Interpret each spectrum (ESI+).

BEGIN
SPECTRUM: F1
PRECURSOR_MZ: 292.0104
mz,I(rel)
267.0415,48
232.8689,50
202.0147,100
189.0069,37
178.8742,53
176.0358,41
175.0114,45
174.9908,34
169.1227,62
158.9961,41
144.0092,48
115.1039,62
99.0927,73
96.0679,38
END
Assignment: No confident match or formula.

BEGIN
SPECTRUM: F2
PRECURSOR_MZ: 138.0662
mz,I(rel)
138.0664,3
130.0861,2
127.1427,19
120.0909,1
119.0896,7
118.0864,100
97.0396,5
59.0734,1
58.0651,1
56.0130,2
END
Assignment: Ion formula probably C6H8N3O+. Much of the strong signal is not assigned to this ion.

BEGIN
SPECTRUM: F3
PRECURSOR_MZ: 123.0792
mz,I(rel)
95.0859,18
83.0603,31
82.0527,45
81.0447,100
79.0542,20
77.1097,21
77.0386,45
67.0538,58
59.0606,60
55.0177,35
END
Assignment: Fragments with one fitting formula: 95.0859 C7H11+, 83.0603 C4H7N2+, 81.0447 C4H5N2+, 79.0542 C6H7+, 77.0386 C6H5+, 67.0538 C5H7+, 55.0177 C3H3O+.
